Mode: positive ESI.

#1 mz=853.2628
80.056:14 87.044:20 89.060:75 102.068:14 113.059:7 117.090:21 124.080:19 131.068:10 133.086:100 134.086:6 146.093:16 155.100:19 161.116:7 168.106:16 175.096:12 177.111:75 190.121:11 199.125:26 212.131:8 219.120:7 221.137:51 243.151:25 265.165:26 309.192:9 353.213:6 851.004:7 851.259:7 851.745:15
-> Small ions: 133.086 C6H13O3+, 113.059 C6H9O2+, 89.060 C4H9O2+, 87.044 C4H7O2+. Commonly read as 133.086 (polyethylene glycol unit), 89.060 (polyethylene glycol unit), though other structures fit. tR 4.3 min.

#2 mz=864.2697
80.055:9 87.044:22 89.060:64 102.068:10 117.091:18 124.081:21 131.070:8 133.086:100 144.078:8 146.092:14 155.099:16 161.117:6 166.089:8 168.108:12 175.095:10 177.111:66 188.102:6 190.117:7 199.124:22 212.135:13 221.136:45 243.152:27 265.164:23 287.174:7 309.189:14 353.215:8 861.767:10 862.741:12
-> Small ions: 161.117 C8H17O3+, 146.092 C5H12N3O2+, 133.086 C6H13O3+, 117.091 C6H13O2+, 87.044 C4H7O2+. Commonly read as 133.086 (polyethylene glycol unit), though other structures fit. tR 4.3 min.

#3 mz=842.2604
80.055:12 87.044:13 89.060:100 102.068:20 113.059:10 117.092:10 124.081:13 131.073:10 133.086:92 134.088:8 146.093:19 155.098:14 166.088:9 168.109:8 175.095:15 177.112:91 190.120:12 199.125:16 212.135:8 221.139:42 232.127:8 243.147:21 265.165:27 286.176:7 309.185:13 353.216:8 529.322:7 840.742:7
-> Small ions: 133.086 C6H13O3+, 87.044 C4H7O2+. Commonly read as 133.086 (polyethylene glycol unit), though other structures fit. tR 4.3 min.

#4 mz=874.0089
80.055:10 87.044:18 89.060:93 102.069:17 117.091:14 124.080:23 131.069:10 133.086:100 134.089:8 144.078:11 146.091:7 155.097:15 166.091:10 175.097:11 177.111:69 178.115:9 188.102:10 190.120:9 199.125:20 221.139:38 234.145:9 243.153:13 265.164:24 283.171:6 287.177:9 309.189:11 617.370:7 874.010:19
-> Small ions: 133.086 C6H13O3+, 117.091 C6H13O2+, 87.044 C4H7O2+. Commonly read as 133.086 (polyethylene glycol unit), though other structures fit. tR 4.3 min.

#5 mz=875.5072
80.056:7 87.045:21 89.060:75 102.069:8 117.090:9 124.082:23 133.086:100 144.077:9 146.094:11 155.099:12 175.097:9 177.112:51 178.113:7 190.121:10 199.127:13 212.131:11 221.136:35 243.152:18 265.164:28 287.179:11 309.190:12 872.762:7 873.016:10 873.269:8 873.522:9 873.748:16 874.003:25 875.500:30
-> Small ions: 144.077 C5H10N3O2+, 133.086 C6H13O3+, 89.060 C4H9O2+. Commonly read as 133.086 (polyethylene glycol unit), 89.060 (polyethylene glycol unit), though other structures fit. tR 4.3 min.

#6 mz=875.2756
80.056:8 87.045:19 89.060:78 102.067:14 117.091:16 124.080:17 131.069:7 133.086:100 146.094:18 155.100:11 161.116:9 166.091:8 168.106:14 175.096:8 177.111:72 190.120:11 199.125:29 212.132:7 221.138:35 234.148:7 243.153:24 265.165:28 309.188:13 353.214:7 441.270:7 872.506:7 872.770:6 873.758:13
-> Small ions: 133.086 C6H13O3+, 117.091 C6H13O2+. Commonly read as 133.086 (polyethylene glycol unit), though other structures fit. tR 4.3 min.

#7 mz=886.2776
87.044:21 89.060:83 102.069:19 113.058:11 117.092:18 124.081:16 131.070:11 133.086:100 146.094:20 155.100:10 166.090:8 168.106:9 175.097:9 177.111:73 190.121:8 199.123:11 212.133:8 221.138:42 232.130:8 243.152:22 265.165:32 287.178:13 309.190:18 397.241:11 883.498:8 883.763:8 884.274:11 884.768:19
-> Small ions: 133.086 C6H13O3+, 131.070 C6H11O3+, 89.060 C4H9O2+, 87.044 C4H7O2+. Commonly read as 133.086 (polyethylene glycol unit), 89.060 (polyethylene glycol unit), though other structures fit. tR 4.3 min.

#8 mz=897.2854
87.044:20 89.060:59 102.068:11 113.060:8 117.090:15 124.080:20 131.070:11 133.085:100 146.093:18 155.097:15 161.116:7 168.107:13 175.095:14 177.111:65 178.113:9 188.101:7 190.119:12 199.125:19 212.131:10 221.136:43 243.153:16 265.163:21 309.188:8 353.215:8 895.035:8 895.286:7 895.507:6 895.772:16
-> Small ions: 146.093 C5H12N3O2+, 131.070 C6H11O3+, 89.060 C4H9O2+, 87.044 C4H7O2+. Commonly read as 89.060 (polyethylene glycol unit), though other structures fit. tR 4.3 min.

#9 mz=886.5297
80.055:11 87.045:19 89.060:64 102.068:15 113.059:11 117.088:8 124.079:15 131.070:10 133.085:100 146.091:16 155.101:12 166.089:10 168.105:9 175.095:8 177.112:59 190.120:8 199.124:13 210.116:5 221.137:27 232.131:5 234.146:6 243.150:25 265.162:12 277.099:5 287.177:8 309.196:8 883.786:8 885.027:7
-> Small ions: 131.070 C6H11O3+, 113.059 C6H9O2+, 89.060 C4H9O2+. Commonly read as 89.060 (polyethylene glycol unit), though other structures fit. tR 4.3 min.

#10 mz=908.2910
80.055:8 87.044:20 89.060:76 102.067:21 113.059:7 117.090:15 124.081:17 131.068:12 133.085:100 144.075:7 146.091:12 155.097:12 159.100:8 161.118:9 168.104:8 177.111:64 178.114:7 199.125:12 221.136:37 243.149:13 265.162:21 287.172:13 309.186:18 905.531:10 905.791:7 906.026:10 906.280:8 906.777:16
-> Small ions: 133.085 C6H13O3+, 89.060 C4H9O2+, 87.044 C4H7O2+. Commonly read as 133.085 (polyethylene glycol unit), 89.060 (polyethylene glycol unit), though other structures fit. tR 4.3 min.

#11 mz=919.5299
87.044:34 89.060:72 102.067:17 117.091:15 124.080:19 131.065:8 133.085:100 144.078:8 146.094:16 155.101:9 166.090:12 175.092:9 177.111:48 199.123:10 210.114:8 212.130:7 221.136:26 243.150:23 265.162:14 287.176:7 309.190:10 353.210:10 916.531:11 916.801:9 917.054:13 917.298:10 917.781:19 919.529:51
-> Small ions: 117.091 C6H13O2+, 89.060 C4H9O2+, 87.044 C4H7O2+. Commonly read as 89.060 (polyethylene glycol unit), though other structures fit. tR 4.3 min.

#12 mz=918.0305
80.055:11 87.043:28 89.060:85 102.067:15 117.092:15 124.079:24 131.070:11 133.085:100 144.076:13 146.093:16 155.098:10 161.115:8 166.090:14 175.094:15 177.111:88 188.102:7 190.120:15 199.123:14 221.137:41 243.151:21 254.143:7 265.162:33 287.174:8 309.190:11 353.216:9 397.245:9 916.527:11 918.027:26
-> Small ions: 144.076 C5H10N3O2+, 131.070 C6H11O3+, 89.060 C4H9O2+. Commonly read as 89.060 (polyethylene glycol unit), though other structures fit. tR 4.3 min.

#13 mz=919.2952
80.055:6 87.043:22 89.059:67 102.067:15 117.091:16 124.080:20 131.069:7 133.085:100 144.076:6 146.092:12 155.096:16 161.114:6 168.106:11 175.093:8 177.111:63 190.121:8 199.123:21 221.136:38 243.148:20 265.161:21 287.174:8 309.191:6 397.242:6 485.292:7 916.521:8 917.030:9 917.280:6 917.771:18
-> Small ions: 146.092 C5H12N3O2+, 117.091 C6H13O2+, 89.059 C4H9O2+, 87.043 C4H7O2+. Commonly read as 89.059 (polyethylene glycol unit), though other structures fit. tR 4.3 min.

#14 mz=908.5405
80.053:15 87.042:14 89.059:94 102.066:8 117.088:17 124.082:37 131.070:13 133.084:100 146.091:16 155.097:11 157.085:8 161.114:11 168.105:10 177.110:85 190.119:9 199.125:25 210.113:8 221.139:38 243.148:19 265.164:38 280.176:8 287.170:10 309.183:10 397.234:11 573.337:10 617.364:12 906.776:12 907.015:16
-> Best ion formula, uncertain: C48H78NO15+. A better scan would help confirm this. tR 4.3 min.

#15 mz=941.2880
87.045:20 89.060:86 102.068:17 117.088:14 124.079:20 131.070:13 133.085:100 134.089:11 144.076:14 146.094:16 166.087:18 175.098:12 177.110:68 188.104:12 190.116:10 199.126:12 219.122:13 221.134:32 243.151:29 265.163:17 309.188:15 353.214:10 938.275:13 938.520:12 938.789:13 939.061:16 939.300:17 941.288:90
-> Small ions: 144.076 C5H10N3O2+, 131.070 C6H11O3+, 89.060 C4H9O2+. Commonly read as 89.060 (polyethylene glycol unit), though other structures fit. tR 4.3 min.

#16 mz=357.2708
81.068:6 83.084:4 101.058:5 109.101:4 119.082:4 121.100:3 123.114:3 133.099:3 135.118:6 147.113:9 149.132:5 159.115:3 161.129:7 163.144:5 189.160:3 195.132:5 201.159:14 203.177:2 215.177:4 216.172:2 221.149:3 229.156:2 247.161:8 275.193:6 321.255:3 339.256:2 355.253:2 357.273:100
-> Small ions: 163.144 C7H19N2O2+, 149.132 C11H17+, 119.082 C4H11N2O2+, 109.101 C8H13+. tR 4.4 min.

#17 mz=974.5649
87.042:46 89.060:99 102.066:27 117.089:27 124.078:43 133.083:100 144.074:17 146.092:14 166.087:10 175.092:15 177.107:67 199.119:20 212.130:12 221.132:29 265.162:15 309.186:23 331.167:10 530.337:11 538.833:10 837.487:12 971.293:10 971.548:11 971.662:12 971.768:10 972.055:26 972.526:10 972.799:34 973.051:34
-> Small ions: 166.087 C9H12NO2+, 146.092 C5H12N3O2+, 102.066 C3H8N3O+, 89.060 C4H9O2+. Commonly read as 89.060 (polyethylene glycol unit), though other structures fit. tR 4.4 min.

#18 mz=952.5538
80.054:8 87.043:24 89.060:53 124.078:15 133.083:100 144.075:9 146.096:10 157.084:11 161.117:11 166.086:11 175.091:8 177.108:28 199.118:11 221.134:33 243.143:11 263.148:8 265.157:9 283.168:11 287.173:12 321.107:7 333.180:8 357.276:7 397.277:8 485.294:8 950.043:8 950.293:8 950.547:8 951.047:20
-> Small ions: 161.117 C8H17O3+, 146.096 C10H12N+, 89.060 C4H9O2+. Commonly read as 89.060 (polyethylene glycol unit), though other structures fit. tR 4.4 min.

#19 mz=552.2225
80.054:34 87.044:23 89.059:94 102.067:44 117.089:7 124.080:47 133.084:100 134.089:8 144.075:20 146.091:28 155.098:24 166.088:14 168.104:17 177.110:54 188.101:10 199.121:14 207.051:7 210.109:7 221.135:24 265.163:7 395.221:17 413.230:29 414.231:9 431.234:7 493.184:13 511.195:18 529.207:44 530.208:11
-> Small ions: 87.044 C4H7O2+. tR 4.4 min.

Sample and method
Source: Homo sapiens
MS platform: impact
Time: day 18
Method: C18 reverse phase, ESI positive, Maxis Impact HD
Material: feces
Clinical group: healthy
Extract: ethanol-water (9:1)
Study: Malawi Legume Study
Accession: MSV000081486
